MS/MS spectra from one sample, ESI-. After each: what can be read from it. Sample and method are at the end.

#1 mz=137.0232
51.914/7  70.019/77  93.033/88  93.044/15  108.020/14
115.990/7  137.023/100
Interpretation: Losses from the precursor: CO2 to 93.033. Elutes at 29.4 min. Collision energy 21.5.

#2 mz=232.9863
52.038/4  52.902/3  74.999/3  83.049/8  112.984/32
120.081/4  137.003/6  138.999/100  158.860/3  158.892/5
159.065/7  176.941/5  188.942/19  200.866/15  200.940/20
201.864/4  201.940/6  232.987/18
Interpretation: Likely inorganic or metal-containing ion. Confidence 0.80. The spectrum may be mixed. Elutes at 29.4 min. Collision energy 21.5.

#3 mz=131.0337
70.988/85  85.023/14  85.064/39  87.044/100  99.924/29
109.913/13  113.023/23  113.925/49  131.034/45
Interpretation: Losses from the precursor: H2O to 113.023, CO2 to 87.044. Elutes at 29.4 min. Collision energy 21.5.

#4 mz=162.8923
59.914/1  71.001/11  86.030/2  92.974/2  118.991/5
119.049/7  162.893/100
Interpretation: Likely inorganic or metal-containing ion. A better scan would help confirm this. Confidence 0.78. The spectrum may be mixed. Elutes at 29.4 min. Collision energy 21.5.

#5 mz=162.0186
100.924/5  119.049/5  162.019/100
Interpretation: Likely inorganic or metal-containing ion. A better scan would help confirm this. Confidence 0.78. Elutes at 29.4 min. Collision energy 21.5.

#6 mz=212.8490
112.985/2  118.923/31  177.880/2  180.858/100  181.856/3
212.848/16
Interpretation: Likely inorganic or metal-containing ion. Confidence 0.80. The spectrum may be mixed. Elutes at 29.4 min. Collision energy 21.5.

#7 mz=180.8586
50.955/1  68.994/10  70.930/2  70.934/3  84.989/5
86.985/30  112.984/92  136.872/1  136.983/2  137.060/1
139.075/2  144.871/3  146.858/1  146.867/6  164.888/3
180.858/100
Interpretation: Likely inorganic or metal-containing ion. Confidence 0.80. The spectrum may be mixed. Elutes at 29.4 min. Collision energy 21.5.

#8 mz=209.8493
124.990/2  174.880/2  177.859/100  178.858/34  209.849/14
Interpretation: Likely inorganic or metal-containing ion. Confidence 0.80. Elutes at 29.4 min. Collision energy 21.5.

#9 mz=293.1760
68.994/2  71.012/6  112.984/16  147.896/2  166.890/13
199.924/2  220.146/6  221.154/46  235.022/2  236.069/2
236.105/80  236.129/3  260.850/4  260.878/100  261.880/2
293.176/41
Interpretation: Ion C17H25O4-, likely [M-H]- of C17H26O4; structure open. The spectrum may be mixed. Elutes at 29.4 min. Collision energy 21.5.

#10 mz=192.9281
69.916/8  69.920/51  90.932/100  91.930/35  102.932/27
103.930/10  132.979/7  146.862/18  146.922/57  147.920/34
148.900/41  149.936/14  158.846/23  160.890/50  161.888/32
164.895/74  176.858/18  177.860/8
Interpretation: Likely inorganic or metal-containing ion. Confidence 0.80. The spectrum may be mixed. Elutes at 29.4 min. Collision energy 21.5.

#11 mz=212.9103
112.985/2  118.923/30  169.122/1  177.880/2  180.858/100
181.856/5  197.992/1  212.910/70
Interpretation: Likely inorganic or metal-containing ion. Confidence 0.80. The spectrum may be mixed. Elutes at 29.5 min. Collision energy 21.5.

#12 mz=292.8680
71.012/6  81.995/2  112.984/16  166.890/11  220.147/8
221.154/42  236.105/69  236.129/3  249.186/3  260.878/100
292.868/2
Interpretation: Likely inorganic or metal-containing ion. A better scan would help confirm this. Confidence 0.78. The spectrum may be mixed. Elutes at 29.5 min. Collision energy 21.5.

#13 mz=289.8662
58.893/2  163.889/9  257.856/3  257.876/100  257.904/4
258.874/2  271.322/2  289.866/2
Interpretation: Likely inorganic or metal-containing ion. A better scan would help confirm this. Confidence 0.78. Elutes at 29.5 min. Collision energy 21.5.

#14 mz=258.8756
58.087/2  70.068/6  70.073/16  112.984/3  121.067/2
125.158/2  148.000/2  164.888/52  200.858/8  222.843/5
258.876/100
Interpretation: Likely inorganic or metal-containing ion. Confidence 0.80. Elutes at 29.5 min. Collision energy 21.5.

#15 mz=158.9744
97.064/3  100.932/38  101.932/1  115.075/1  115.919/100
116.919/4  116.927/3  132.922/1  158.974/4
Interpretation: Likely inorganic or metal-containing ion. Confidence 0.80. Elutes at 29.5 min. Collision energy 21.5.

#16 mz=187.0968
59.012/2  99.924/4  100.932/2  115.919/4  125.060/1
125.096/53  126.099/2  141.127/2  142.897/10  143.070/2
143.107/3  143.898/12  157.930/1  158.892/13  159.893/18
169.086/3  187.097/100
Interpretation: Likely inorganic or metal-containing ion. A better scan would help confirm this. Confidence 0.78. Elutes at 29.5 min. Collision energy 21.5.

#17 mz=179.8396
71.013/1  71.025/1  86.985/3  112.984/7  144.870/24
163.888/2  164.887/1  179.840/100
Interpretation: Likely inorganic or metal-containing ion. Confidence 0.80. Elutes at 29.5 min. Collision energy 21.5.

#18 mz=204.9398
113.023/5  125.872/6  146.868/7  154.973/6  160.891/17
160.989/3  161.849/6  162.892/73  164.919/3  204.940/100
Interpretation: Likely inorganic or metal-containing ion. Confidence 0.80. Elutes at 29.5 min. Collision energy 21.5.

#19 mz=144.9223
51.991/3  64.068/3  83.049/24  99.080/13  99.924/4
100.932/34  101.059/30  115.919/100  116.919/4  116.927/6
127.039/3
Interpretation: Likely inorganic or metal-containing ion. Confidence 0.80. Elutes at 29.5 min. Collision energy 21.5.

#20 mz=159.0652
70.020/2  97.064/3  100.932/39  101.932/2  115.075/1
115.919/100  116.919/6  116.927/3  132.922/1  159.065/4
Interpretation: Likely inorganic or metal-containing ion. Confidence 0.80. The spectrum may be mixed. Elutes at 29.5 min. Collision energy 21.5.

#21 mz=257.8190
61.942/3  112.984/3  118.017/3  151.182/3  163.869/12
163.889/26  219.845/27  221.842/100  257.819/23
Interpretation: Likely inorganic or metal-containing ion. Confidence 0.80. Elutes at 29.5 min. Collision energy 21.5.

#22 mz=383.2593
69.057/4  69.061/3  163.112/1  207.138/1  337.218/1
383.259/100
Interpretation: Composition C25H35O3-; not identified further. A better scan would help confirm this. Elutes at 29.6 min. Collision energy 21.5.

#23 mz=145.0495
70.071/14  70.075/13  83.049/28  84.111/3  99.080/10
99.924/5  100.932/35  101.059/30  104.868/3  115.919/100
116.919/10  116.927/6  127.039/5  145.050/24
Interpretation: Likely inorganic or metal-containing ion. A better scan would help confirm this. Confidence 0.78. The spectrum may be mixed. Elutes at 29.6 min. Collision energy 21.5.

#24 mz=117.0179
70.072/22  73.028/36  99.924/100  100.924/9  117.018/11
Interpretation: Likely inorganic or metal-containing ion. A better scan would help confirm this. Confidence 0.78. The spectrum may be mixed. Elutes at 29.6 min. Collision energy 21.5.

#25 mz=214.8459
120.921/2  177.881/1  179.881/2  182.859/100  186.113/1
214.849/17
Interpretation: Likely inorganic or metal-containing ion. A better scan would help confirm this. Confidence 0.78. The spectrum may be mixed. Elutes at 29.6 min. Collision energy 21.5.

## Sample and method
Sample origin: Solanum lycopersicum
Acquired on: Thermo Q Exactive Plus Orbitrap
Extract: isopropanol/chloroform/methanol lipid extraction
Strain: Moneymaker
Method: C30 reversed phase, negative mode
Treatment: hypoxia (48 h waterlogging)
Material: roots
This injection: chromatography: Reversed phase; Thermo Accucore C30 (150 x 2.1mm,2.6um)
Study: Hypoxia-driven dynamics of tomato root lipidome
